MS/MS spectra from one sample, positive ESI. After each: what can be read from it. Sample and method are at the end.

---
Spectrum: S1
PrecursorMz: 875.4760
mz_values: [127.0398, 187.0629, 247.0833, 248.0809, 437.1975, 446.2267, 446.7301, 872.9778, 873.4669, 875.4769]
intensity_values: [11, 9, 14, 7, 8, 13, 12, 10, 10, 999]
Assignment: Tentative composition C45H72NaO15+. This scan alone may not settle the call. Elutes at 5.9 min.

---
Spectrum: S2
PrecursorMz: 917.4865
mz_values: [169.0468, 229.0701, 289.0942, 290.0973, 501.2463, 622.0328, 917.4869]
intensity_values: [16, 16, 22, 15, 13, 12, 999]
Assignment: Tentative composition C47H74NaO16+. This scan alone may not settle the call. Estimated probability 0.81. Elutes at 6.2 min.
Peaks:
  169.0468: C6H10NaO4+
  229.0701: C10H13O6+
  501.2463: C26H38NaO8+
  917.4869: precursor

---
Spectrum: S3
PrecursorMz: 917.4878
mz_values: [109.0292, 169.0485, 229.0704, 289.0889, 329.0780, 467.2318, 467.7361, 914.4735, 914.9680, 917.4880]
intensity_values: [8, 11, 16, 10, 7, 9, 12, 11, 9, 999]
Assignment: Tentative composition C47H74NaO16+. This scan alone may not settle the call. Elutes at 6.3 min.

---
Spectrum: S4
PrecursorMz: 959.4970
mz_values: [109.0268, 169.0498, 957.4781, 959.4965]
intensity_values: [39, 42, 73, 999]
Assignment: C49H76NaO17+; most likely C49H76O17 as [M+Na]+. No structure assigned. Another ion of the same compound would help confirm this. Estimated probability 0.92. Elutes at 6.6 min.
Peaks:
  109.0268: C4H6NaO2+
  169.0498: C8H9O4+
  959.4965: precursor

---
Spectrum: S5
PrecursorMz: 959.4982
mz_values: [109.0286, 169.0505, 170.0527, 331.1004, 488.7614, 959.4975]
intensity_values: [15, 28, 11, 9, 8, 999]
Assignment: Tentative composition C49H76NaO17+. This scan alone may not settle the call. Estimated probability 0.83. Elutes at 6.7 min.
Peaks:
  109.0286: C6H5O2+
  169.0505: C8H9O4+
  331.1004: C12H20NaO9+
  959.4975: precursor

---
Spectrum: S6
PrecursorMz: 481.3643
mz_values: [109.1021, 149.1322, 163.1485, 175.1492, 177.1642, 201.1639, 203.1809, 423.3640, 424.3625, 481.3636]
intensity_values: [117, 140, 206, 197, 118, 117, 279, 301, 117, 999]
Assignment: C30H50NaO3+; most likely C30H50O3 as [M+Na]+. No structure assigned. Estimated probability 0.83. Elutes at 7.4 min.
Peaks:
  109.1021: C8H13+
  149.1322: C11H17+
  163.1485: C12H19+
  175.1492: C13H19+
  177.1642: C13H21+
  201.1639: C15H21+
  481.3636: precursor

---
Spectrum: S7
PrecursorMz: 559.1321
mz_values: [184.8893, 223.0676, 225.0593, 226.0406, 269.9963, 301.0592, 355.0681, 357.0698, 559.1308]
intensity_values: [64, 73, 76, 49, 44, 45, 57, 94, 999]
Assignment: Reads as siloxane background ion. This scan alone may not settle the call. Estimated probability 0.93. Elutes at 8.5 min.

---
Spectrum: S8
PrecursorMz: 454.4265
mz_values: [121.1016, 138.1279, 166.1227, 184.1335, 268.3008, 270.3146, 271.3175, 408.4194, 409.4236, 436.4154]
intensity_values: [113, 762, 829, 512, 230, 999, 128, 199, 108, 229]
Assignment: Composition C28H56NO3+; not identified further. Likely class: Fatty Acyls. Estimated probability 1.00. Elutes at 9.2 min.
Peaks:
  121.1016: C9H13+
  138.1279: C9H16N+
  166.1227: C10H16NO+
  184.1335: C10H18NO2+
  268.3008: C18H38N+
  408.4194: C27H54NO+
  436.4154: C28H54NO2+

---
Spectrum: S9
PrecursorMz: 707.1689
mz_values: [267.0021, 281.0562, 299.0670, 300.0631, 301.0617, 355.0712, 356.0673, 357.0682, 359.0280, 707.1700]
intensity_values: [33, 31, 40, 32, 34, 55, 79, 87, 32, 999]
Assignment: Reads as siloxane background ion. This scan alone may not settle the call. Estimated probability 0.93. Elutes at 9.5 min.

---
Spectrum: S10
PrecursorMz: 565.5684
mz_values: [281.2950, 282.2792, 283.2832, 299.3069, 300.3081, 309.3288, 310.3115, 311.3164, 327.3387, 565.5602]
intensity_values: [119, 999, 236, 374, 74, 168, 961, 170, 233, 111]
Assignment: [M+H]+ of C36H72N2O2; probably N-[2-(hexadecanoylamino)ethyl]octadecanamide, CCCCCCCCCCCCCCCCCC(=O)NCCNC(=O)CCCCCCCCCCCCCCC or a near isomer. Likely class: Fatty Acyls. Estimated probability 0.73. Elutes at 9.8 min.
Chance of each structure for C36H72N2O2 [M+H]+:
  N-[2-(hexadecanoylamino)ethyl]octadecanamide, CCCCCCCCCCCCCCCCCC(=O)NCCNC(=O)CCCCCCCCCCCCCCC: 0.73
  not listed: 0.27
Peaks:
  281.2950: C18H37N2+
  282.2792: C18H36NO+
  310.3115: C20H40NO+
  565.5602: precursor

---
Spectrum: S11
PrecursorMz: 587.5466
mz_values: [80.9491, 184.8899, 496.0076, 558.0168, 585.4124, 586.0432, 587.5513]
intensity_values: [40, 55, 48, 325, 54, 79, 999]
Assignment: Composition C36H72N2NaO2+; not identified further. Another ion of the same compound would help confirm this. Elutes at 9.8 min.

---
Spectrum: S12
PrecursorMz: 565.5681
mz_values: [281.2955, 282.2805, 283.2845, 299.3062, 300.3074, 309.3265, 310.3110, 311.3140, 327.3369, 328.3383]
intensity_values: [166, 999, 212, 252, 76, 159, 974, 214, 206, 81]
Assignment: Composition C36H73N2O2+; not identified further. Likely class: Fatty Acyls. Estimated probability 1.00. Elutes at 9.8 min.
Peaks:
  281.2955: C18H37N2+
  299.3062: C18H39N2O+
  309.3265: C20H41N2+
  310.3110: C20H40NO+
  327.3369: C20H43N2O+

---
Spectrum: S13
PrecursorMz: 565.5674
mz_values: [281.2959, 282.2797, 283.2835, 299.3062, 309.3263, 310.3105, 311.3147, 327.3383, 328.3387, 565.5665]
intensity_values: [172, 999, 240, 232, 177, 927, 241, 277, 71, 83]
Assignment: [M+H]+ of C36H72N2O2; probably N-[2-(hexadecanoylamino)ethyl]octadecanamide, CCCCCCCCCCCCCCCCCC(=O)NCCNC(=O)CCCCCCCCCCCCCCC or a near isomer. Likely class: Fatty Acyls. Estimated probability 0.73. Elutes at 9.9 min.
Chance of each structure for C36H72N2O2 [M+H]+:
  N-[2-(hexadecanoylamino)ethyl]octadecanamide, CCCCCCCCCCCCCCCCCC(=O)NCCNC(=O)CCCCCCCCCCCCCCC: 0.73
  not listed: 0.27
Peaks:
  281.2959: C18H37N2+
  282.2797: C18H36NO+
  299.3062: C18H39N2O+
  309.3263: C20H41N2+
  310.3105: C20H40NO+
  327.3383: C20H43N2O+
  565.5665: precursor

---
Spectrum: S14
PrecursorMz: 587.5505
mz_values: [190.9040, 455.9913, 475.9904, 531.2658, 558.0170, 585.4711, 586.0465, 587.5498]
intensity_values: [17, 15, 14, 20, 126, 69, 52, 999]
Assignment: Composition C36H72N2NaO2+; not identified further. Another ion of the same compound would help confirm this. Elutes at 9.9 min.

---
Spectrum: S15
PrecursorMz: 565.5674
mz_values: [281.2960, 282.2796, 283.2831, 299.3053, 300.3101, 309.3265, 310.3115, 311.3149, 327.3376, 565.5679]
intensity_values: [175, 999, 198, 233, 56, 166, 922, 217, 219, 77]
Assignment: [M+H]+ of C36H72N2O2; probably N-[2-(hexadecanoylamino)ethyl]octadecanamide, CCCCCCCCCCCCCCCCCC(=O)NCCNC(=O)CCCCCCCCCCCCCCC or a near isomer. Likely class: Fatty Acyls. Estimated probability 0.73. Elutes at 9.9 min.
Chance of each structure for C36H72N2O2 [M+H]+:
  N-[2-(hexadecanoylamino)ethyl]octadecanamide, CCCCCCCCCCCCCCCCCC(=O)NCCNC(=O)CCCCCCCCCCCCCCC: 0.73
  not listed: 0.27
Peaks:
  281.2960: C18H37N2+
  282.2796: C18H36NO+
  299.3053: C18H39N2O+
  309.3265: C20H41N2+
  310.3115: C20H40NO+
  327.3376: C20H43N2O+
  565.5679: precursor

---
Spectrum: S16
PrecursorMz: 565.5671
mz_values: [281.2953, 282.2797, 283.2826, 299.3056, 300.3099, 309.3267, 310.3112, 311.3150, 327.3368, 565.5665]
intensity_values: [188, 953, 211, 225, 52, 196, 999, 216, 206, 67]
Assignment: [M+H]+ of C36H72N2O2; probably N-[2-(hexadecanoylamino)ethyl]octadecanamide, CCCCCCCCCCCCCCCCCC(=O)NCCNC(=O)CCCCCCCCCCCCCCC or a near isomer. Likely class: Fatty Acyls. Estimated probability 0.73. Elutes at 9.9 min.
Chance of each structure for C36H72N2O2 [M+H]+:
  N-[2-(hexadecanoylamino)ethyl]octadecanamide, CCCCCCCCCCCCCCCCCC(=O)NCCNC(=O)CCCCCCCCCCCCCCC: 0.73
  not listed: 0.27
Peaks:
  281.2953: C18H37N2+
  282.2797: C18H36NO+
  299.3056: C18H39N2O+
  309.3267: C20H41N2+
  310.3112: C20H40NO+
  327.3368: C20H43N2O+
  565.5665: precursor

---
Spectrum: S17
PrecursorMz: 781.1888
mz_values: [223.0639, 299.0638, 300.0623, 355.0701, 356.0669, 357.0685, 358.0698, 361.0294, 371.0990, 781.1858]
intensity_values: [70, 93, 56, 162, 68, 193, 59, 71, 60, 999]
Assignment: Reads as siloxane background ion. This scan alone may not settle the call. Estimated probability 0.93. Elutes at 10.0 min.

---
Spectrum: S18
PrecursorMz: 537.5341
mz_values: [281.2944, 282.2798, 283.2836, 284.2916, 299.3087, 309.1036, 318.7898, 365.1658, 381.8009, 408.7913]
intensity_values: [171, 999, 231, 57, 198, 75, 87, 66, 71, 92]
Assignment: Tentatively N-[2-(hexadecanoylamino)ethyl]hexadecanamide, CCCCCCCCCCCCCCCC(=O)NCCNC(=O)CCCCCCCCCCCCCCC or a related isomer (C34H68N2O2, [M+H]+). Likely class: Fatty Acyls. Estimated probability 0.64. Elutes at 10.0 min.
Chance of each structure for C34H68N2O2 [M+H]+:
  N-[2-(hexadecanoylamino)ethyl]hexadecanamide, CCCCCCCCCCCCCCCC(=O)NCCNC(=O)CCCCCCCCCCCCCCC: 0.64
  not listed: 0.36
Peaks:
  281.2944: C18H37N2+
  282.2798: C18H36NO+

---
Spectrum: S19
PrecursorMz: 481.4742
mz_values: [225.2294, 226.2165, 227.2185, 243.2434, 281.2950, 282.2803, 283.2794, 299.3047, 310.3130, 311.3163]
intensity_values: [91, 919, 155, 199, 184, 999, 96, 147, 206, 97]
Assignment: C30H61N2O2+; most likely C30H60N2O2 as [M+H]+. No structure assigned. Elutes at 10.1 min.

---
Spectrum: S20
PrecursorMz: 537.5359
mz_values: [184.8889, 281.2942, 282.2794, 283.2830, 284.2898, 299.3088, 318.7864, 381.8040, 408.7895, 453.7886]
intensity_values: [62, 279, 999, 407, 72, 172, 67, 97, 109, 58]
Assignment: Tentatively N-[2-(hexadecanoylamino)ethyl]hexadecanamide, CCCCCCCCCCCCCCCC(=O)NCCNC(=O)CCCCCCCCCCCCCCC or a related isomer (C34H68N2O2, [M+H]+). Likely class: Fatty Acyls. Estimated probability 0.64. Elutes at 10.1 min.
Chance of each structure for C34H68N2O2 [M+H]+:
  N-[2-(hexadecanoylamino)ethyl]hexadecanamide, CCCCCCCCCCCCCCCC(=O)NCCNC(=O)CCCCCCCCCCCCCCC: 0.64
  not listed: 0.36
Peaks:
  282.2794: C18H36NO+

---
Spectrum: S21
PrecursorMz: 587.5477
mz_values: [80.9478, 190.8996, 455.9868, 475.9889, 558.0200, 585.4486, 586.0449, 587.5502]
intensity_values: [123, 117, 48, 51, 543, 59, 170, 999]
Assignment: Composition C36H72N2NaO2+; not identified further. Another ion of the same compound would help confirm this. Elutes at 10.4 min.

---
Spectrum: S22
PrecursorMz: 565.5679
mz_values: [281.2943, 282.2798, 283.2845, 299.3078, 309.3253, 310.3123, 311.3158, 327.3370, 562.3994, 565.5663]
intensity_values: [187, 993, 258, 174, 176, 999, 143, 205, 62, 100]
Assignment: Tentative composition C36H73N2O2+. This spectrum alone may not be enough to confirm it. Elutes at 10.5 min.

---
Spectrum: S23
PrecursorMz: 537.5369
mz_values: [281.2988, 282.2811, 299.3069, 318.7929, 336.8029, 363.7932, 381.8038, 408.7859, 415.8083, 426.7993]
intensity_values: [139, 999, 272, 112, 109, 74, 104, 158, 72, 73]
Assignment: Composition C34H69N2O2+; not identified further. This scan alone may not settle the call. Elutes at 10.6 min.

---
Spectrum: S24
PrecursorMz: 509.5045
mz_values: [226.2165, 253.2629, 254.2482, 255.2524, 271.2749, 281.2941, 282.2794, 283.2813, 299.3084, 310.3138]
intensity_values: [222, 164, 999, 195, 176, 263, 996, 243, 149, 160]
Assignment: Tentatively N-[2-(tetradecanoylamino)ethyl]hexadecanamide, CCCCCCCCCCCCCCCC(=O)NCCNC(=O)CCCCCCCCCCCCC or a related isomer (C32H64N2O2, [M+H]+). Likely class: Fatty Acyls. Estimated probability 0.50. Elutes at 10.7 min.
Chance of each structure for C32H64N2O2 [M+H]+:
  N-[2-(tetradecanoylamino)ethyl]hexadecanamide, CCCCCCCCCCCCCCCC(=O)NCCNC(=O)CCCCCCCCCCCCC: 0.50
  not listed: 0.50
Peaks:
  226.2165: C14H28NO+
  254.2482: C16H32NO+
  271.2749: C16H35N2O+
  282.2794: C18H36NO+

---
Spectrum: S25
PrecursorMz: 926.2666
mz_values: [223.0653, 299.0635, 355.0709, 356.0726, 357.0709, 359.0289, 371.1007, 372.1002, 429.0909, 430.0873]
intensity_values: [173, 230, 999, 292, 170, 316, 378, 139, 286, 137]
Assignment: Reads as siloxane background ion. Estimated probability 0.95. Elutes at 10.9 min.

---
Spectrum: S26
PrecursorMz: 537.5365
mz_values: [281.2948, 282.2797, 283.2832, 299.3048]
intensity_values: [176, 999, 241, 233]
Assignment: Tentatively N-[2-(hexadecanoylamino)ethyl]hexadecanamide, CCCCCCCCCCCCCCCC(=O)NCCNC(=O)CCCCCCCCCCCCCCC or a related isomer (C34H68N2O2, [M+H]+). Likely class: Fatty Acyls. Estimated probability 0.68. Elutes at 11.5 min.
Chance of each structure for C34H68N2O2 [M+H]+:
  N-[2-(hexadecanoylamino)ethyl]hexadecanamide, CCCCCCCCCCCCCCCC(=O)NCCNC(=O)CCCCCCCCCCCCCCC: 0.68
  not listed: 0.32
Peaks:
  281.2948: C18H37N2+
  282.2797: C18H36NO+
  299.3048: C18H39N2O+

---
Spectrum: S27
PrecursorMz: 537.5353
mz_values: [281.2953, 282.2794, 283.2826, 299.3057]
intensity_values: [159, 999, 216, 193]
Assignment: Tentatively N-[2-(hexadecanoylamino)ethyl]hexadecanamide, CCCCCCCCCCCCCCCC(=O)NCCNC(=O)CCCCCCCCCCCCCCC or a related isomer (C34H68N2O2, [M+H]+). Likely class: Fatty Acyls. Estimated probability 0.68. Elutes at 11.5 min.
Chance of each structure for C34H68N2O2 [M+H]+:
  N-[2-(hexadecanoylamino)ethyl]hexadecanamide, CCCCCCCCCCCCCCCC(=O)NCCNC(=O)CCCCCCCCCCCCCCC: 0.68
  not listed: 0.32
Peaks:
  281.2953: C18H37N2+
  282.2794: C18H36NO+
  299.3057: C18H39N2O+

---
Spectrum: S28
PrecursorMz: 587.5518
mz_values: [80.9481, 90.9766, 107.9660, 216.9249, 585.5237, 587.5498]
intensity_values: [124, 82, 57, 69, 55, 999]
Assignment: Reads as inorganic or metal-containing ion. Estimated probability 0.80. Elutes at 11.8 min.

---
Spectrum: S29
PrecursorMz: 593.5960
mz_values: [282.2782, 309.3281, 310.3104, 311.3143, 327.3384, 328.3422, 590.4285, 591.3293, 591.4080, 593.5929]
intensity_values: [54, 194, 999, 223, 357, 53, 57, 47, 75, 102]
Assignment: Tentative composition C38H77N2O2+. This spectrum alone may not be enough to confirm it. Estimated probability 0.66. Elutes at 11.9 min.
Chance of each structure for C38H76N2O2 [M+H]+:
  CCCCCCCCCCCCCCCCCC(=O)NCCNC(=O)CCCCCCCCCCCCCCCCC: 0.45
  N-(2-aminoethyl)-N-octadecanoyloctadecanamide, CCCCCCCCCCCCCCCCCC(=O)N(CCN)C(=O)CCCCCCCCCCCCCCCCC: 0.03
  not listed: 0.52
Peaks:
  310.3104: C20H40NO+
  593.5929: precursor

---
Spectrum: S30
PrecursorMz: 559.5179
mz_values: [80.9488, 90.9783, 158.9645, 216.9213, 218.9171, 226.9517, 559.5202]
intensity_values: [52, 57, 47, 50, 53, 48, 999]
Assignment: Reads as inorganic or metal-containing ion. Estimated probability 0.80. Elutes at 12.0 min.

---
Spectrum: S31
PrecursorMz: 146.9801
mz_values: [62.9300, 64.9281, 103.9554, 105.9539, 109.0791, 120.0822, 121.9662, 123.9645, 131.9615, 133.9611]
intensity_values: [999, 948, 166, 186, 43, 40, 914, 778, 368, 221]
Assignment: Reads as inorganic or metal-containing ion. Estimated probability 0.80. Elutes at 12.1 min.

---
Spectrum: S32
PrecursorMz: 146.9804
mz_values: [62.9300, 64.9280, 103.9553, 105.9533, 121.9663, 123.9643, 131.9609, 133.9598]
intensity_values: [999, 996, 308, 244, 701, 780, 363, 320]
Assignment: Reads as inorganic or metal-containing ion. Estimated probability 0.80. Elutes at 12.1 min.

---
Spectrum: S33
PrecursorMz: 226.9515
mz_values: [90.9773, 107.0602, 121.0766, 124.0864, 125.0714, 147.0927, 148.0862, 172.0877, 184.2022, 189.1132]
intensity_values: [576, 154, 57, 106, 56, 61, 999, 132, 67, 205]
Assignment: Reads as inorganic or metal-containing ion. This scan alone may not settle the call. Estimated probability 0.78. Elutes at 12.2 min.

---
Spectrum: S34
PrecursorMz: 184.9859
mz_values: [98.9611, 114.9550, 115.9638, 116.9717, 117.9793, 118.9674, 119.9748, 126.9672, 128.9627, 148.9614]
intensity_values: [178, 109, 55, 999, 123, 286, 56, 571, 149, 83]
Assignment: Reads as inorganic or metal-containing ion. Estimated probability 0.80. Elutes at 12.2 min.

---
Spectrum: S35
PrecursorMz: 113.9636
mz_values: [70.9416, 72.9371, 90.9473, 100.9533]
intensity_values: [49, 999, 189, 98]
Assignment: Likely iron adduct ion: FeC2H4NO+. Estimated probability 0.97. Elutes at 12.3 min.

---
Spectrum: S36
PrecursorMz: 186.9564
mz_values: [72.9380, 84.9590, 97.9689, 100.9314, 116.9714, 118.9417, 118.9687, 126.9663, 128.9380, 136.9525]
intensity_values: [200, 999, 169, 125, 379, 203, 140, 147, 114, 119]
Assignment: Reads as inorganic or metal-containing ion. Estimated probability 0.80. Elutes at 12.4 min.

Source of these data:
Organism or sample type: Acinonyx jubatus
MS platform: maXis
Study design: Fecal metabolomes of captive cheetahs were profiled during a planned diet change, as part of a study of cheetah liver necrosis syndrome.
Method: C18 UHPLC, maXis Q-TOF, positive mode
Extract: 50% methanol
Material: feces
Treatment: diet transition phase 3
Data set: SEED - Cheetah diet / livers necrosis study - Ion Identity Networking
